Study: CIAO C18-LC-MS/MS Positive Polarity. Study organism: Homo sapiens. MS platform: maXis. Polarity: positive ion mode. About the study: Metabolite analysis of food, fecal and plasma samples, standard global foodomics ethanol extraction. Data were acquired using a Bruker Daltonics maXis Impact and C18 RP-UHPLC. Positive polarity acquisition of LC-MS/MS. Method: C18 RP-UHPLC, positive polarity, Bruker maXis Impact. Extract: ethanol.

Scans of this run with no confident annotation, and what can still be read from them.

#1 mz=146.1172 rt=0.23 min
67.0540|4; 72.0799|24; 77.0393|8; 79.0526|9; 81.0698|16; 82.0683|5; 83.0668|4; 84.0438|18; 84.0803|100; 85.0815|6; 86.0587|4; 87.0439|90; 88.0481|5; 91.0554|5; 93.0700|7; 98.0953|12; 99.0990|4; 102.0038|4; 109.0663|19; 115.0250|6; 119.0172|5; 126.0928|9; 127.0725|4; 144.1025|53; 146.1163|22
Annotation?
Losses from the precursor: C3H9N to 87.0439. The ion is C7H16NO2+. A better scan would help confirm this.

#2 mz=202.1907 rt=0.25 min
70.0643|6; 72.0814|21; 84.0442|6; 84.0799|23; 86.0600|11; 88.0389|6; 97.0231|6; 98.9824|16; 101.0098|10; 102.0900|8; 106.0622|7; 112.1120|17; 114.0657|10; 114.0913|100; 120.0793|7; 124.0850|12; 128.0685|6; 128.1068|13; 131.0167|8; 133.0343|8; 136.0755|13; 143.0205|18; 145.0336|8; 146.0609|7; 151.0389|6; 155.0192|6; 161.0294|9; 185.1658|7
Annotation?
Ion C10H24N3O+, likely [M+H]+ of C10H23N3O; structure open. A better scan would help confirm this.
Chance of each structure for C10H23N3O [M+H]+: 17% N-[4-(4-aminobutylamino)butyl]acetamide, CC(=O)NCCCCNCCCCN | 3% N-[3-(4-aminobutylamino)propyl]propanamide, CCC(=O)NCCCNCCCCN (in silico) | 3% CCC(=O)NCCCCNCCCN (in silico) | 77% something else

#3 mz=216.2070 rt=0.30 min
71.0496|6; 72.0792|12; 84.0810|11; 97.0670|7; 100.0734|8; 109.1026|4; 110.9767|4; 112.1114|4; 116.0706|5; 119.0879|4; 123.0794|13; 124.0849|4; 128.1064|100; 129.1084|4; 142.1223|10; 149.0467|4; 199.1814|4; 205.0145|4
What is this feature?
Ion C11H26N3O+, likely [M+H]+ of C11H25N3O; structure open. A better scan would help confirm this.

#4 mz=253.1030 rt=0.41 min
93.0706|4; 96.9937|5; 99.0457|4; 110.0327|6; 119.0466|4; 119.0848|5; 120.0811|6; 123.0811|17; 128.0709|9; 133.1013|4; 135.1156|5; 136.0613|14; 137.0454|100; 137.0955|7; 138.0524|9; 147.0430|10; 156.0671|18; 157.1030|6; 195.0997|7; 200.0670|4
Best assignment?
Low-mass fragments fit 137.0955 C9H13O+, 136.0613 C5H6N5+.

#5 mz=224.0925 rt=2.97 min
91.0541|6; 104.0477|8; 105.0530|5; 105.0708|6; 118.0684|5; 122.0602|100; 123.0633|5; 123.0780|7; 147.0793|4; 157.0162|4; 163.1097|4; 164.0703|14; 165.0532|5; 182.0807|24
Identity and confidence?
Losses from the precursor: C2H2O to 182.0807, C2H4O2 to 164.0703. Ion C11H14NO4+, likely [M+H]+ of C11H13NO4; structure open.

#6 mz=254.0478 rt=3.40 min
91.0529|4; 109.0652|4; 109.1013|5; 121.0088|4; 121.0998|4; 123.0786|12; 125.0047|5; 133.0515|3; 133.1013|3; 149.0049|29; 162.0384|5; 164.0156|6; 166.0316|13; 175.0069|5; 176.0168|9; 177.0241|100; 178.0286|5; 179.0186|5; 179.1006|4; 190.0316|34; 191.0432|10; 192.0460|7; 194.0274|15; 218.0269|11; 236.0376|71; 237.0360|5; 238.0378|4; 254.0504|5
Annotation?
Losses from the precursor: H2O to 236.0376, 2 H2O to 218.0269, C2H4O2 to 194.0274, CH2O2 + H2O to 190.0316. Formula candidates: C11H12NO4S+ 0.89. Top candidate: [M+H]+ of C11H11NO4S.

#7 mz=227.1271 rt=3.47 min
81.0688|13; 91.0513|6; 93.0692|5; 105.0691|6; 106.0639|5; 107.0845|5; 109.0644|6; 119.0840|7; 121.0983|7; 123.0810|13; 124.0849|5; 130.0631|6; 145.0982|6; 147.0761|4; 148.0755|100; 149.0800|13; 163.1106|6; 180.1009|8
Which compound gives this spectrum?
Losses from the precursor: C6H10O4 to 81.0688. The ion is C12H19O4+. A better scan would help confirm this. Some main peaks are unassigned, so the spectrum may be mixed.

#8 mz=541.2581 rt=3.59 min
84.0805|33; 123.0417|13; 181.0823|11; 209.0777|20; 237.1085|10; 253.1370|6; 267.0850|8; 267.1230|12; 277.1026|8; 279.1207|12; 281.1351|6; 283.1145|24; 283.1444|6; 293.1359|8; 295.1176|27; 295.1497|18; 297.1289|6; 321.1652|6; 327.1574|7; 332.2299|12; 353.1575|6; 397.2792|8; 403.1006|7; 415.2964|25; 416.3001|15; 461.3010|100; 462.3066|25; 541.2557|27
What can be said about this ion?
Losses from the precursor: SO3 to 461.3010. Low-mass fragments fit 84.0805 C5H10N+. Often a marker: 84.0805 (lysine or pipecolate immonium); isomers are possible.

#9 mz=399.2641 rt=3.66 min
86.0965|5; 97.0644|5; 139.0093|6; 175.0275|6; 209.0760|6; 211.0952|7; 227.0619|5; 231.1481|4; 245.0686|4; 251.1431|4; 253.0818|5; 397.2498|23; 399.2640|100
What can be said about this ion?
Ion formula probably C24H35N2O3+. A better scan would help confirm this.

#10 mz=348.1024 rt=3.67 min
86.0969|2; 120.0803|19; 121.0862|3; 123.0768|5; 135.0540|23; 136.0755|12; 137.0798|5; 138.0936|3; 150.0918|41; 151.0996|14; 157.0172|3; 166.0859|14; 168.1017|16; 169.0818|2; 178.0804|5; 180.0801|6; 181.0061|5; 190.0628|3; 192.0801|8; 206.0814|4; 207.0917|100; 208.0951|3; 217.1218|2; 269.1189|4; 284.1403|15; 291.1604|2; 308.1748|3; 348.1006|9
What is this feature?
Ion formula probably C16H18N3O4S+. A better scan would help confirm this.
Chance of each structure for C16H17N3O4S [M+H]+: 41% COc1c(C)cnc(CS(=O)(=O)c2nc3ccc(O)cc3[nH]2)c1C | 59% something else

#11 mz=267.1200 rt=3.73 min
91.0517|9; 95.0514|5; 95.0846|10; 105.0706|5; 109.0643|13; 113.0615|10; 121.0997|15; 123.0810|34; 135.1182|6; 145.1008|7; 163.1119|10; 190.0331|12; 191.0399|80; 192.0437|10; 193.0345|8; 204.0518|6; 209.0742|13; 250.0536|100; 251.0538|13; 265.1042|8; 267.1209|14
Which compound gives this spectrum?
Ion formula probably C12H20NaO5+. The call may need more than this one scan. Some main peaks are unassigned, so the spectrum may be mixed.

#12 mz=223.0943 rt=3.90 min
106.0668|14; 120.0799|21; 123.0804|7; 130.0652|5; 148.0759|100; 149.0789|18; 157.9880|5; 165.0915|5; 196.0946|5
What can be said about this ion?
Low-mass fragments fit 130.0652 C9H8N+, 120.0799 C8H10N+. Often a marker: 120.0799 (phenylalanine immonium); isomers are possible.

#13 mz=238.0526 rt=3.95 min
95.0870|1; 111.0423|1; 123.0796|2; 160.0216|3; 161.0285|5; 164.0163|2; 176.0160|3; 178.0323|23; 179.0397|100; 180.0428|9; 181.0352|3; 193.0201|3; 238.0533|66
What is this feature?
Formula candidates: C11H12NO3S+ 0.39.

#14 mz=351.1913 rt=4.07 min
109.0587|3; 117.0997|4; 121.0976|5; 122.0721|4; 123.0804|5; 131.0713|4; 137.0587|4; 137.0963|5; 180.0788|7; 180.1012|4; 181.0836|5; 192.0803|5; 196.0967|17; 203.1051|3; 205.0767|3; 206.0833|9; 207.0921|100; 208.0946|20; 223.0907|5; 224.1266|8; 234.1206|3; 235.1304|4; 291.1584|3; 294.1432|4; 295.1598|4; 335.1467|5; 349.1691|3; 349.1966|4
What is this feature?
Ion formula probably C18H27N2O5+. A better scan would help confirm this. Some main peaks are unassigned, so the spectrum may be mixed.

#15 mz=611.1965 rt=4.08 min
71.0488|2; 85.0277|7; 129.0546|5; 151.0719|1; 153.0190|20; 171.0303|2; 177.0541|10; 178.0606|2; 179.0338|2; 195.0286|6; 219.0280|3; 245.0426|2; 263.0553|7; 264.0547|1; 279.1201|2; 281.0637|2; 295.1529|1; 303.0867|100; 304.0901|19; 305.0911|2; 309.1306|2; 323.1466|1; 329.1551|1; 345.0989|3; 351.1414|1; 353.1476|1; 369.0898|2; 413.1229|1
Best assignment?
[M+H]+ of C28H34O15; a weak lead is Hesperidin, COc1ccc(C2CC(=O)c3c(O)cc(OC4OC(COC5OC(C)C(O)C(O)C5O)C(O)C(O)C4O)cc3O2)cc1O or something close to it.
Chance of each structure for C28H34O15 [M+H]+: 52% Hesperidin, COc1ccc(C2CC(=O)c3c(O)cc(OC4OC(COC5OC(C)C(O)C(O)C5O)C(O)C(O)C4O)cc3O2)cc1O | 15% Neohesperidin, COc1ccc(C2CC(=O)c3c(O)cc(OC4OC(CO)C(O)C(O)C4OC4OC(C)C(O)C(O)C4O)cc3O2)cc1O | 33% something else

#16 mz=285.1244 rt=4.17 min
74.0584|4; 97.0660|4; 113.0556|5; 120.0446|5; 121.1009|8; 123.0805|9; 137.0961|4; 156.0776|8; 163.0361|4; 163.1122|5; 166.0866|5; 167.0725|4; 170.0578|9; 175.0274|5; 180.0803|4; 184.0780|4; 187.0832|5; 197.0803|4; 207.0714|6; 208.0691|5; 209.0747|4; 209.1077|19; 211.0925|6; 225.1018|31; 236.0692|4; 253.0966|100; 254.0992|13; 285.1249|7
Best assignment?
Losses from the precursor: CH4O to 253.0966, C2H4O2 to 225.1018. Low-mass fragments fit 121.1009 C9H13+. Formula candidates: C16H17N2O3+ 0.14.

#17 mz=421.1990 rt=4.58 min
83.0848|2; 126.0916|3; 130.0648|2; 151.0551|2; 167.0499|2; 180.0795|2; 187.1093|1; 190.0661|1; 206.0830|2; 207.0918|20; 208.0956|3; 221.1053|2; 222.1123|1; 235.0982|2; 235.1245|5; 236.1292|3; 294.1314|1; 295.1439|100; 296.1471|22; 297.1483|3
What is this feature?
Ion formula probably C22H25N6O3+. A better scan would help confirm this.

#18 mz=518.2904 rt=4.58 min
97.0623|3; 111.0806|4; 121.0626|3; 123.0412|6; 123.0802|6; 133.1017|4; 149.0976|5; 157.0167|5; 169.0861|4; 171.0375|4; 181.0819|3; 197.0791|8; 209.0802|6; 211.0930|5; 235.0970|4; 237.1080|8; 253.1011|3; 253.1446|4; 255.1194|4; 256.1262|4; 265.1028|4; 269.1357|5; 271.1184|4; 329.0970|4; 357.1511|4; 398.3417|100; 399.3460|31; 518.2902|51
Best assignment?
Ion formula probably C27H45NNaO5S+. A better scan would help confirm this.

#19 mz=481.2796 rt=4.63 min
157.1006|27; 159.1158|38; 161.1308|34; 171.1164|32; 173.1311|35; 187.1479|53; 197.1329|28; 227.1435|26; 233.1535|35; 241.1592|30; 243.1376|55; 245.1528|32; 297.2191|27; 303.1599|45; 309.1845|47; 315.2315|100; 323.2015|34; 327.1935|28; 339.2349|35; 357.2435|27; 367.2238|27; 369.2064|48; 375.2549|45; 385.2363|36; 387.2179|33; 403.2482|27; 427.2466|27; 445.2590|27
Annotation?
Losses from the precursor: 3 H2O to 427.2466. Ion formula probably C26H41O8+.
